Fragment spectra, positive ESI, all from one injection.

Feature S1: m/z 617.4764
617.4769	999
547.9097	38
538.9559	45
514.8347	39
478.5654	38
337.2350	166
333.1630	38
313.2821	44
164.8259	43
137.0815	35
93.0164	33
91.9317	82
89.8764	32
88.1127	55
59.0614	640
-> Tentative composition C36H66NaO6+. A better scan would help confirm this. Elutes at 7.2 min.

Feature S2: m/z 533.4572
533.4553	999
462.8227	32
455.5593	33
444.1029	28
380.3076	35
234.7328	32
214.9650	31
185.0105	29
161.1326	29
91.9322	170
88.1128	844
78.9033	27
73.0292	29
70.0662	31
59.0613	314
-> The ion is C32H62NaO4+. This ion alone may not settle the call. Much of the strong signal is not assigned to this ion. Elutes at 7.2 min.

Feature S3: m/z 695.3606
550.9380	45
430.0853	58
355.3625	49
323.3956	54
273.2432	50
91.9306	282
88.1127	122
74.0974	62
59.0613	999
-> By mass alone: 88.1127 C5H14N+, 74.0974 C4H12N+, 59.0613 C2H7N2+. Elutes at 7.2 min.

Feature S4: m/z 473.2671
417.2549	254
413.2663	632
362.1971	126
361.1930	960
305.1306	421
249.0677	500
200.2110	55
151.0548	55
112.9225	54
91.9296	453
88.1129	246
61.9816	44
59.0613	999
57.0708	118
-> By mass alone: 88.1129 C5H14N+, 59.0613 C2H7N2+, 57.0708 C4H9+. Elutes at 7.2 min.

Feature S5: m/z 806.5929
756.5560	31
184.0738	999
125.0002	83	C2H6O4P+
91.9301	67
86.0971	150	C5H12N+
59.0612	104
-> A weak lead: PC 35:1;O2, C43H84NO10P, [M+H]+. (p = 0.57). Elutes at 7.2 min.

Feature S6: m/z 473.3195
473.3164	337	C29H46O3P+ precursor
437.3338	30
418.2618	42
417.2565	498	C25H38O3P+ (loss of C4H8)
413.2667	188
362.1956	167
361.1935	999	C21H30O3P+ (loss of C8H16)
361.1508	44
306.1327	38
305.1306	576	C17H22O3P+ (loss of C12H24)
250.0706	34
249.0678	606	C13H14O3P+
91.9335	105
88.1128	147
80.8767	27
59.0613	523
57.0708	148	C4H9+
-> C29H46O3P+; most likely C29H45O3P as [M+H]+. No structure assigned. Class: Benzene and substituted derivatives. A better scan would help confirm this. (p = 0.75). Elutes at 7.2 min.
Chance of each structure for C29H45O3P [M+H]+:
  bis(2,4-ditert-butylphenyl) methyl phosphite, COP(Oc1ccc(C(C)(C)C)cc1C(C)(C)C)Oc1ccc(C(C)(C)C)cc1C(C)(C)C: 0.17
  CC(C)(C)c1ccc(OP(C)(=O)Oc2ccc(C(C)(C)C)cc2C(C)(C)C)c(C(C)(C)C)c1: 0.15
  not listed: 0.68

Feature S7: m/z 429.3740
429.3738	722	C29H49O2+ precursor
358.3083	342
219.1393	60	C14H19O2+
205.1224	54	C13H17O2+
191.1071	136	C12H15O2+
177.0916	122	C11H13O2+
175.1126	53	C12H15O+
173.1333	30
166.0950	45
165.0914	999	C10H13O2+
163.1123	215	C11H15O+
149.0966	132	C10H13O+
137.0965	32
135.9845	30
95.0861	45	C7H11+
91.9319	155
85.1018	53	C6H13+
85.0658	32
81.0707	79	C6H9+
71.0863	176	C5H11+
69.0707	54	C5H9+
67.0551	32
59.0614	276
57.0707	154	C4H9+
-> Tentative composition C29H49O2+. Class: Prenol lipids. (p = 0.79). Elutes at 7.2 min.
Chance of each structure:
  Cc1c(C)c2c(c(C)c1O)CCC(C)(C=CCC(C)CCCC(C)CCCC(C)C)O2 as [M+H]+: 0.30
  Tocopherylquinone, CC1=C(C)C(=O)C(CCC(C)(O)CCCC(C)CCCC(C)CCCC(C)C)=C(C)C1=O as [M+H-H2O]+: 0.07
  Cc1c(C)c2c(c(C)c1O)CCC(C)(CCCC(C)CCCC(C)CCCC(C)(C)O)O2 as [M+H-H2O]+: 0.04
  13-hydroxy-alpha-tocopherol, Cc1c(C)c2c(c(C)c1O)CCC(C)(CCCC(C)CCCC(C)CCCC(C)CO)O2 as [M+H-H2O]+: 0.03
  C=C(C)C(CCC(C)CCCC(C)C)CCC1(C)CCc2c(C)c(O)c(C)c(C)c2O1 as [M+H]+: 0.03
  not listed: 0.53

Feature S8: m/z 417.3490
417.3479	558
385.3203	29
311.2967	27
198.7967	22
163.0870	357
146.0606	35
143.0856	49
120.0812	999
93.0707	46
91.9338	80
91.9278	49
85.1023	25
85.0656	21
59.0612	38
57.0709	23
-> Formula candidates: C26H45N2O2+ 0.72. If right, neutral C26H44N2O2, [M+H]+. Assuming C26H45N2O2+: assigned ions: 163.0870 C9H11N2O+, 143.0856 C11H11+, 120.0812 C8H10N+, 93.0707 C7H9+. Elutes at 7.3 min.

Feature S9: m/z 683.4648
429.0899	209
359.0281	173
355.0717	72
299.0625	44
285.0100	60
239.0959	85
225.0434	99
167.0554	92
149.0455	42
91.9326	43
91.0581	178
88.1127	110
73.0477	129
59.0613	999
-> Likely siloxane background ion. (p = 0.95). Elutes at 7.3 min.

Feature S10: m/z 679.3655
656.4849	32
588.8447	28
586.7513	30
348.3517	27
266.3020	30
91.9304	151
88.1130	105	C5H14N+
61.0780	21
59.0613	999	C2H7N2+
-> Tentative composition C35H57N2O7P2+. This ion alone may not settle the call. (p = 0.52). Elutes at 7.3 min.

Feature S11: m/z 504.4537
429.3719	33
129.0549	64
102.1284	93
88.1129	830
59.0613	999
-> Formula candidates: C31H58N3O2+ 0.50. By mass alone: 102.1284 C6H16N+, 88.1129 C5H14N+, 59.0613 C2H7N2+. Elutes at 7.3 min.

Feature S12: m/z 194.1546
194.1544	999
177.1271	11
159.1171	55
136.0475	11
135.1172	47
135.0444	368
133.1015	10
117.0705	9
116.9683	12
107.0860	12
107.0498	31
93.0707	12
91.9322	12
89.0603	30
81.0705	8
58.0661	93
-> C12H20NO+; most likely C12H19NO as [M+H]+. No structure assigned. Elutes at 7.3 min.

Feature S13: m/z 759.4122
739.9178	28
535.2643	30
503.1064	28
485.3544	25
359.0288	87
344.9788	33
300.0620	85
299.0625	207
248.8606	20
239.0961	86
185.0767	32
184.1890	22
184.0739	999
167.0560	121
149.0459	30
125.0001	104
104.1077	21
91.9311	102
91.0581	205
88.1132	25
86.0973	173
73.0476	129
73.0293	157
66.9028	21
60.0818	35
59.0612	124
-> By mass alone: 86.0973 C5H12N+, 73.0293 C3H5O2+, 59.0612 C2H7N2+. Elutes at 7.3 min.

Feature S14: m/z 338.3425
338.3423	999	C22H44NO+ precursor
321.3180	33	C22H41O+ (loss of NH3)
271.9283	25
271.0929	24
257.2676	112
256.2639	765	C16H34NO+ (loss of C6H10)
167.1012	26
167.0869	26
161.1735	26
135.1183	25
121.1019	28
111.1169	28
103.0760	46
102.0919	41	C5H12NO+
100.0633	22
97.1019	97	C7H13+
93.0709	26
91.9288	133
88.0765	51	C4H10NO+
85.1022	23
83.0865	181	C6H11+
81.0706	23
75.0264	21
69.0708	49	C5H9+
60.0815	26
59.0612	142
57.0708	57	C4H9+
55.0551	32	C4H7+
50.9138	21
-> C22H44NO+; most likely C22H43NO as [M+H]+. No structure assigned. (p = 0.74). Elutes at 7.3 min.
Chance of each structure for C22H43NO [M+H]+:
  N-cyclohexylhexadecanamide, CCCCCCCCCCCCCCCC(=O)NC1CCCCC1: 0.37
  not listed: 0.63

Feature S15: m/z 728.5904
728.5877	349	C38H82NO11+ precursor
712.5663	43
711.5638	234	C38H79O11+ (loss of NH3)
472.2933	32
405.6762	34
385.3642	33
341.3423	58	C22H45O2+
177.1125	140
133.0860	312
117.0913	47	C6H13O2+
102.1286	31
101.0974	26
99.1173	37
97.1019	45	C7H13+
91.9334	53
91.9284	56
89.0605	999
88.1124	31
87.0448	64	C4H7O2+
85.1019	245	C6H13+
83.0859	30
73.0657	28
71.0863	332	C5H11+
69.0705	28
64.0739	24
59.0613	248
57.0708	270	C4H9+
-> [M+NH4]+ of C38H78O11; a weak lead is CCCCCCCCCCCCCCCCCCOCCOCCOCCOCCOCCOCCOCCOCCOCCOCCO or something close to it. Class: Organooxygen compounds. (p = 0.55). Elutes at 7.3 min.
Chance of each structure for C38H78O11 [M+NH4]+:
  CCCCCCCCCCCCCCCCCCOCCOCCOCCOCCOCCOCCOCCOCCOCCOCCO: 0.55
  not listed: 0.45

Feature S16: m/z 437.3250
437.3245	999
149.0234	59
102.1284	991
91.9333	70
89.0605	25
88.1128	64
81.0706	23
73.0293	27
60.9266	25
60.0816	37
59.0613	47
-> By mass alone: 102.1284 C6H16N+, 88.1128 C5H14N+. Elutes at 7.3 min.

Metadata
Species: Homo sapiens
Mass spectrometer: Q-Exactive
Study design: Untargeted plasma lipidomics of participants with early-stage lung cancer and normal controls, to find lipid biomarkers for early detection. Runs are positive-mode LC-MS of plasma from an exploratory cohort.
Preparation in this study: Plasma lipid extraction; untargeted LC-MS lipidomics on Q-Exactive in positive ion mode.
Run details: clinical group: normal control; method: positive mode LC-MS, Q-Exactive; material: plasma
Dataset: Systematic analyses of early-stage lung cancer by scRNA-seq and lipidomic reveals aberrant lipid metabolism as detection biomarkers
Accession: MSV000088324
